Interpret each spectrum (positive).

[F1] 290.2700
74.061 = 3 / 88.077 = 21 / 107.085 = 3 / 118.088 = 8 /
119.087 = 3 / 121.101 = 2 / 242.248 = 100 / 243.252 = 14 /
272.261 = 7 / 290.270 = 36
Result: Tentative composition C16H36NO3+. Estimated probability 0.50. RT = 5.4 min.
Fragment ions: 290.270 precursor; 242.248 C15H32NO+ (CH4O2 lost); 88.077 C4H10NO+
Chance of each structure for C16H36NO3 [M]+: dodecyl-hydroxy-bis(2-hydroxyethyl)azanium, CCCCCCCCCCCC[N+](O)(CCO)CCO: 0.43; none of these: 0.57

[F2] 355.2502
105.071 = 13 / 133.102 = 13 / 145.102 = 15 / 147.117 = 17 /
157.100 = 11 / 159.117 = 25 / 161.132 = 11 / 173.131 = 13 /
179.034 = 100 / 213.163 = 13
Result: Tentative composition C20H35O5+. RT = 5.1 min

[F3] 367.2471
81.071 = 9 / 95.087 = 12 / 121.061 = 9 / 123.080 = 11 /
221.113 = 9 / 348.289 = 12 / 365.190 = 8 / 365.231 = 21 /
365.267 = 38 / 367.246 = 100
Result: Low-mass fragments fit 95.087 C7H11+. Formula: undetermined. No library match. RT = 5.5 min

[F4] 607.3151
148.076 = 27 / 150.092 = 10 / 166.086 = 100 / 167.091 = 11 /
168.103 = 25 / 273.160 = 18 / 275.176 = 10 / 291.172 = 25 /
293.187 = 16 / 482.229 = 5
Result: Tentative composition C33H43N4O7+. Class: Tetrapyrroles and derivatives. Estimated probability 0.88. RT = 4.9 min.
Fragment ions: 482.229 C26H32N3O6+ (C7H11NO lost); 293.187 C16H25N2O3+; 291.172 C16H23N2O3+; 275.176 C16H23N2O2+; 273.160 C16H21N2O2+; 168.103 C9H14NO2+; 166.086 C9H12NO2+; 150.092 C9H12NO+; 148.076 C9H10NO+

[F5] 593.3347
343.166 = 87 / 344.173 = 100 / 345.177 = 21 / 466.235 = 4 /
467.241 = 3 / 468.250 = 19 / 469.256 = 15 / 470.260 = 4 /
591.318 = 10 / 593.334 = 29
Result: Likely formula C33H44N4O6 ([M+H]+, ion C33H45N4O6+). Class: Tetrapyrroles and derivatives. Estimated probability 0.88. RT = 4.3 min.
Fragment ions: 593.334 precursor; 469.256 C28H37O6+ (C5H8N4 lost); 468.250 C26H34N3O5+ (C7H11NO lost); 344.173 C19H24N2O4+•; 343.166 C19H23N2O4+
Chance of each structure for C33H44N4O6 [M+H]+: CCC1=C(C)C(=O)NC1CC1=NC(=Cc2[nH]c(CC3NC(=O)C(CC)C3C)c(C)c2CCC(=O)O)C(CCC(=O)O)=C1C (in silico): 0.12; CCC=C(C)C(Cc1[nH]c(C=C2N=C(CC3NC(=O)C(C)=C3CC)C(C)=C2CCC(=O)O)c(CCC(=O)O)c1C)NC=O: 0.04; none of these: 0.84

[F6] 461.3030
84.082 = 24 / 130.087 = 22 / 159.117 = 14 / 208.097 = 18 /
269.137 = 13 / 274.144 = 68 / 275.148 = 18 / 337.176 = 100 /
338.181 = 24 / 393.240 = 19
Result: Likely formula C26H40N2O5 ([M+H]+, ion C26H41N2O5+). A better scan would help confirm this. Estimated probability 0.79. RT = 5.1 min.
Fragment ions: 393.240 C21H33N2O5+ (C5H8 lost); 337.176 C17H25N2O5+ (C9H16 lost); 274.144 C16H20NO3+ (C10H21NO2 lost); 269.137 C14H21O5+ (C12H20N2 lost); 208.097 C11H14NO3+; 159.117 C12H15+; 130.087 C6H12NO2+; 84.082 C5H10N+

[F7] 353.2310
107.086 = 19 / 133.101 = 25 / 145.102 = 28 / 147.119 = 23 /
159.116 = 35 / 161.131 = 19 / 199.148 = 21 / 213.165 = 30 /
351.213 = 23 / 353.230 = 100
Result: Ion formula C20H33O5+; adduct and structure open. A better scan would help confirm this. Estimated probability 0.92. RT = 4.8 min.
Fragment ions: 353.230 precursor; 159.116 C12H15+ (C8H18O5 lost); 145.102 C11H13+; 133.101 C10H13+; 107.086 C8H11+

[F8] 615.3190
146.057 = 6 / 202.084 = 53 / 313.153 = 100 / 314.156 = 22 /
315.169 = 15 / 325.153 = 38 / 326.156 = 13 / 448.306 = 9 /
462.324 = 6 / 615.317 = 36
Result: Tentatively Urobilinogen, CCC1=C(C)C(Cc2[nH]c(Cc3[nH]c(CC4NC(=O)C(C)=C4CC)c(C)c3CCC(=O)O)c(CCC(=O)O)c2C)NC1=O (C33H44N4O6, [M+Na]+). Class: Tetrapyrroles and derivatives. Estimated probability 0.53. RT = 5.4 min.
Chance of each structure for C33H44N4O6 [M+Na]+: Urobilinogen, CCC1=C(C)C(Cc2[nH]c(Cc3[nH]c(CC4NC(=O)C(C)=C4CC)c(C)c3CCC(=O)O)c(CCC(=O)O)c2C)NC1=O: 0.53; CCC1=C(C)C(Cc2[nH]c(Cc3[nH]c(CC4NC(=O)C(CC)=C4C)c(C)c3CCC(=O)O)c(CCC(=O)O)c2C)NC1=O: 0.16; none of these: 0.31

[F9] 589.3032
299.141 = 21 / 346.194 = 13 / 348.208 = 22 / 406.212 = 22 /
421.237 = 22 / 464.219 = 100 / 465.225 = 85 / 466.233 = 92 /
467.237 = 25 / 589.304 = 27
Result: Likely formula C33H40N4O6 ([M+H]+, ion C33H41N4O6+). Class: Tetrapyrroles and derivatives. Estimated probability 0.87. RT = 4.8 min.
Fragment ions: 589.304 precursor; 466.233 C26H32N3O5+ (C7H9NO lost); 465.225 C28H33O6+ (C5H8N4 lost); 406.212 C24H28N3O3+ (C9H13NO3 lost); 348.208 C22H26N3O+; 346.194 C22H24N3O+; 299.141 C17H19N2O3+
Chance of each structure for C33H40N4O6 [M+H]+: CC=C1C(=CC2=NC(=Cc3[nH]c(CC4NC(=O)C(CC)=C4C)c(C)c3CCC(=O)O)C(CCC(=O)O)=C2C)NC(=O)C1C (in silico): 0.13; none of these: 0.87

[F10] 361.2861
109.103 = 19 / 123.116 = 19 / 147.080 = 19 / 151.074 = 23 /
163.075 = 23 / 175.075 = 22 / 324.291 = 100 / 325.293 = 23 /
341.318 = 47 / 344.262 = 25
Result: Ion formula C22H37N2O2+; adduct and structure open. A better scan would help confirm this. Estimated probability 0.94. RT = 5.0 min.
Fragment ions: 175.075 C11H11O2+ (C11H26N2 lost); 163.075 C10H11O2+ (C12H26N2 lost); 151.074 C9H11O2+; 147.080 C10H11O+; 123.116 C9H15+

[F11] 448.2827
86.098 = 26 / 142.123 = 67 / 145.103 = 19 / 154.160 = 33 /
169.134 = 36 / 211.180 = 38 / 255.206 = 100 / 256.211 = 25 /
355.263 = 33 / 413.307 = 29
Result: Low-mass fragments fit 154.160 C10H20N+, 142.123 C8H16NO+, 86.098 C5H12N+. Formula: undetermined. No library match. RT = 4.8 min

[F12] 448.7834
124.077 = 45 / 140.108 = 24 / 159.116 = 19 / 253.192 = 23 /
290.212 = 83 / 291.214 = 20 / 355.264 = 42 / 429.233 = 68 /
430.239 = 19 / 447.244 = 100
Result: Low-mass fragments fit 124.077 C7H10NO+. Formula: undetermined. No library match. RT = 5.1 min

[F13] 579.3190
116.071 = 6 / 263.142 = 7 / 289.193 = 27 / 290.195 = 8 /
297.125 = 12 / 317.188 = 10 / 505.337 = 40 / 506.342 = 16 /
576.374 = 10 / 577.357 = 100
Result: Tentative composition C32H43N4O6+. Much of the strong signal is not assigned to this ion. RT = 5.4 min

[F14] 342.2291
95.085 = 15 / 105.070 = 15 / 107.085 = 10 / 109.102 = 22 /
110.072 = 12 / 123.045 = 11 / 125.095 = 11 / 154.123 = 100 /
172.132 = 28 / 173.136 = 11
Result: Likely formula C18H31NO5 ([M+H]+, ion C18H32NO5+). A better scan would help confirm this. Estimated probability 0.87. RT = 4.3 min.
Fragment ions: 172.132 C9H18NO2+ (C9H14O3 lost); 154.123 C9H16NO+ (C9H16O4 lost); 123.045 C7H7O2+; 109.102 C8H13+; 107.085 C8H11+; 105.070 C8H9+; 95.085 C7H11+
Chance of each structure for C18H31NO5 [M+H]+: O=C(O)CCCCCCCC(=O)NCC1(CC(=O)O)CCCCC1 (in silico): 0.10; none of these: 0.90

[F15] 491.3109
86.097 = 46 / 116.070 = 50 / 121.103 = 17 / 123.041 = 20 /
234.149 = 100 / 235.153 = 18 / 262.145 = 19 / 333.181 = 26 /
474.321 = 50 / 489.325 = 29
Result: Tentative composition C27H43N2O6+. A better scan would help confirm this. Estimated probability 0.75. RT = 5.0 min.
Fragment ions: 333.181 C18H25N2O4+ (C9H18O2 lost); 262.145 C15H20NO3+; 234.149 C14H20NO2+; 116.070 C5H10NO2+; 86.097 C5H12N+

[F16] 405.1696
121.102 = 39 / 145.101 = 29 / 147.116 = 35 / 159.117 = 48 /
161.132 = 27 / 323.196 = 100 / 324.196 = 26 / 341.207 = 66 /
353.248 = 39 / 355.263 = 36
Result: Low-mass fragments fit 159.117 C12H15+, 121.102 C9H13+. Formula: undetermined. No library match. RT = 5.2 min

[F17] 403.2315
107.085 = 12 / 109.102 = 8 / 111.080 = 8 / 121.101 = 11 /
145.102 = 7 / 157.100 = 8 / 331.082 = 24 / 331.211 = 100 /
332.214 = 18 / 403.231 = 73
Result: Likely formula C18H36O8 ([M+Na]+, ion C18H36NaO8+). A better scan would help confirm this. Estimated probability 0.78. RT = 4.4 min.
Fragment ions: 403.231 precursor; 145.102 C11H13+; 121.101 C9H13+; 111.080 C7H11O+; 109.102 C8H13+; 107.085 C8H11+
Chance of each structure for C18H36O8 [M+Na]+: CC(O)COC(C)COC(C)COC(C)COC(C)COCCC(=O)O: 0.23; CCC(C)COCCOCCOCCOCCOCCOCCC(=O)O: 0.09; none of these: 0.68

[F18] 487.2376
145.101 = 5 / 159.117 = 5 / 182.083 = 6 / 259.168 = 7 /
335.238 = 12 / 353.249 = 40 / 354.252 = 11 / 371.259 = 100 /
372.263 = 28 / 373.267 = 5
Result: Tentative composition C24H39O8S+. RT = 4.6 min

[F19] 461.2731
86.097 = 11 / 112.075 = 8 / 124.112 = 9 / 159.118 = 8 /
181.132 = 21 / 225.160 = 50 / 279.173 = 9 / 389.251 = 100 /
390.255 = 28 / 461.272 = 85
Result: Low-mass fragments fit 159.118 C12H15+, 124.112 C8H14N+, 86.097 C5H12N+. Formula: undetermined. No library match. RT = 4.7 min

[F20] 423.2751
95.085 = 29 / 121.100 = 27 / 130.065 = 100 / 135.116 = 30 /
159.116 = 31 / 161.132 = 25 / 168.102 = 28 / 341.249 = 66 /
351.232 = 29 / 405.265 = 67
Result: Tentative composition C24H39O6+. A better scan would help confirm this. Estimated probability 0.77. RT = 5.2 min.
Fragment ions: 405.265 C24H37O5+ (H2O lost); 351.232 C24H31O2+ (H8O4 lost); 341.249 C23H33O2+ (CH6O4 lost); 161.132 C12H17+; 159.116 C12H15+; 135.116 C10H15+; 121.100 C9H13+; 95.085 C7H11+

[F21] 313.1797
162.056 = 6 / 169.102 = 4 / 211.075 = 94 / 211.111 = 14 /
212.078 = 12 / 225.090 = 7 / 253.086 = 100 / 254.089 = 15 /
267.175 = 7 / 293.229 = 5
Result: Ion formula C20H25O3+; adduct and structure open. Much of the strong signal is not assigned to this ion. RT = 4.3 min

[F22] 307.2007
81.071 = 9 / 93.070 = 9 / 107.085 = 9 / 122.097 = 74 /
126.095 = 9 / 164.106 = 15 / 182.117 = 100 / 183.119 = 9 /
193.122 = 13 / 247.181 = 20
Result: Tentative composition C17H27N2O3+. Estimated probability 0.51. RT = 4.5 min.
Fragment ions: 247.181 C15H23N2O+ (C2H4O2 lost); 193.122 C12H17O2+ (C5H10N2O lost); 182.117 C10H16NO2+ (C7H11NO lost); 164.106 C10H14NO+ (C7H13NO2 lost); 122.097 C8H12N+ (C9H15NO3 lost); 107.085 C8H11+; 93.070 C7H9+

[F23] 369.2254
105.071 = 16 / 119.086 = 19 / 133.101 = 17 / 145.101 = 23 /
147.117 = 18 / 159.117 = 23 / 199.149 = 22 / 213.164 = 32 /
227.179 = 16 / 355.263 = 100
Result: Tentative composition C20H33O6+. Another ion of the same compound would help confirm this. Estimated probability 0.65. RT = 4.7 min.
Fragment ions: 227.179 C17H23+ (C3H10O6 lost); 199.149 C15H19+ (C5H14O6 lost); 159.117 C12H15+; 147.117 C11H15+; 145.101 C11H13+; 133.101 C10H13+; 119.086 C9H11+; 105.071 C8H9+

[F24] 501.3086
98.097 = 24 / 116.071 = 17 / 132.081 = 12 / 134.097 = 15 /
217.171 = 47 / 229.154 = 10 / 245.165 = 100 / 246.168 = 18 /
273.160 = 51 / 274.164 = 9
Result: Low-mass fragments fit 134.097 C9H12N+, 132.081 C9H10N+, 116.071 C5H10NO2+, 98.097 C6H12N+. Formula: undetermined. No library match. RT = 4.5 min

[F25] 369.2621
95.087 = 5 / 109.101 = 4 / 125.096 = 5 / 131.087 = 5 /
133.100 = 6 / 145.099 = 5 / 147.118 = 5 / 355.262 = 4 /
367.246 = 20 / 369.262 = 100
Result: Tentative composition C21H37O5+. A better scan would help confirm this. RT = 5.4 min

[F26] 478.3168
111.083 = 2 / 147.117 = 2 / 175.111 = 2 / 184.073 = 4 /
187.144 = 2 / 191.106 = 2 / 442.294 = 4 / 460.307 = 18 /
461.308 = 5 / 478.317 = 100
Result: Tentative composition C27H44NO6+. Estimated probability 0.86. RT = 4.6 min.
Fragment ions: 478.317 precursor; 460.307 C27H42NO5+ (H2O lost); 442.294 C27H40NO4+ (2 H2O lost); 191.106 C12H15O2+; 184.073 C9H12O4+•; 175.111 C12H15O+; 147.117 C11H15+

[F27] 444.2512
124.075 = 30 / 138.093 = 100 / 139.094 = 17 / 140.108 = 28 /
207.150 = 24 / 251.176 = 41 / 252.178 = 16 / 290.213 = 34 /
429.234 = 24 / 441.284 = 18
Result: Low-mass fragments fit 140.108 C8H14NO+, 138.093 C8H12NO+. Formula: undetermined. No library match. RT = 5.1 min

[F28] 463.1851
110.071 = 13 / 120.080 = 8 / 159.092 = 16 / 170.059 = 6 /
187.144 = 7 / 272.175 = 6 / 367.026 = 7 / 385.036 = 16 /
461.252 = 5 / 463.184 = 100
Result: Tentatively Diferuloyl putrescine, COc1cc(C=CC(=O)NCCCCNC(=O)C=Cc2ccc(O)c(OC)c2)ccc1O or a related isomer (C24H28N2O6, [M+Na]+). Another ion of the same compound would help confirm this. Estimated probability 0.64. RT = 4.3 min.
Fragment ions: 463.184 precursor; 187.144 C9H19N2O2+; 170.059 C9H9NNaO+; 159.092 C10H11N2+; 120.080 C8H10N+

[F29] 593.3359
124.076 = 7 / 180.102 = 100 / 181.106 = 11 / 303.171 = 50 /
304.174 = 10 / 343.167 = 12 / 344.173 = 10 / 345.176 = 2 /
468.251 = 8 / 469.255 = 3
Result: Tentatively Urobilinogen, CCC1=C(C)C(Cc2[nH]c(Cc3[nH]c(CC4NC(=O)C(C)=C4CC)c(C)c3CCC(=O)O)c(CCC(=O)O)c2C)NC1=O (C33H44N4O6, [M+H]+). Class: Tetrapyrroles and derivatives. Estimated probability 0.65. RT = 5.4 min.
Fragment ions: 343.167 C19H23N2O4+; 303.171 C17H23N2O3+; 180.102 C10H14NO2+; 124.076 C7H10NO+
Chance of each structure for C33H44N4O6 [M+H]+: Urobilinogen, CCC1=C(C)C(Cc2[nH]c(Cc3[nH]c(CC4NC(=O)C(C)=C4CC)c(C)c3CCC(=O)O)c(CCC(=O)O)c2C)NC1=O: 0.65; CCC1=C(C)C(Cc2[nH]c(Cc3[nH]c(CC4NC(=O)C(CC)=C4C)c(C)c3CCC(=O)O)c(CCC(=O)O)c2C)NC1=O: 0.06; none of these: 0.29

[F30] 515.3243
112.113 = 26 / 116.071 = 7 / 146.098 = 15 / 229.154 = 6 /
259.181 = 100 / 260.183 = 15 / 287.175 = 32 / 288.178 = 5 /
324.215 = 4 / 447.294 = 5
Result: Likely formula C28H42N4O5 ([M+H]+, ion C28H43N4O5+). Class: Carboxylic acids and derivatives. Estimated probability 0.84. RT = 5.1 min.
Fragment ions: 447.294 C24H39N4O4+ (C4H4O lost); 287.175 C17H23N2O2+; 259.181 C16H23N2O+; 229.154 C11H21N2O3+; 146.098 C10H12N+; 116.071 C5H10NO2+; 112.113 C7H14N+

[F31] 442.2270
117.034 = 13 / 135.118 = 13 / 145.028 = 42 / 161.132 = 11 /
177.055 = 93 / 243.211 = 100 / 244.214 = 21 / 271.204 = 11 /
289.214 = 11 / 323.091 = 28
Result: Low-mass fragments fit 135.118 C10H15+. Formula: undetermined. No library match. RT = 4.6 min

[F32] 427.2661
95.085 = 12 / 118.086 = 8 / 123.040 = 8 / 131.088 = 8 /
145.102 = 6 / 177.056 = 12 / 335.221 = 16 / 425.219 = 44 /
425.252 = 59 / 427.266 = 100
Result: Low-mass fragments fit 145.102 C11H13+, 118.086 C5H12NO2+, 95.085 C7H11+. Formula: undetermined. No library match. RT = 4.6 min

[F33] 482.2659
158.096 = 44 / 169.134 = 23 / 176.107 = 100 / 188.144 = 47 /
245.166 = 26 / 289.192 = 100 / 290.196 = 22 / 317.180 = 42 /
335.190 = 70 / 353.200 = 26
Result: Low-mass fragments fit 158.096 C11H12N+. Formula candidates: C27H36N3O5+, score 0.17. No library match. RT = 5.2 min

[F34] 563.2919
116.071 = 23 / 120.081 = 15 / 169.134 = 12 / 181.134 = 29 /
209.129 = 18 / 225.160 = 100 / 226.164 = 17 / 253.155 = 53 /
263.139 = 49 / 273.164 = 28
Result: Tentative composition C28H43N4O6S+. Estimated probability 0.53. RT = 4.9 min.
Fragment ions: 263.139 C14H19N2O3+; 253.155 C13H21N2O3+; 225.160 C12H21N2O2+; 209.129 C11H17N2O2+; 181.134 C10H17N2O+; 169.134 C9H17N2O+; 120.081 C8H10N+; 116.071 C5H10NO2+

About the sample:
Organism: Mus musculus
Instrument: maXis
Preparation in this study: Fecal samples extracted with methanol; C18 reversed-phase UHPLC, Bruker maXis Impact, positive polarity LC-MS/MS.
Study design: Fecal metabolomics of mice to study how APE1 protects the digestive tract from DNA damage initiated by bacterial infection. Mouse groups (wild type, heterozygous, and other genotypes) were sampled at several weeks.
Sample metadata: extract: methanol; material: feces; method: C18 RP-UHPLC, positive mode, maXis Impact
Project: SEED Mouse Fecal
MassIVE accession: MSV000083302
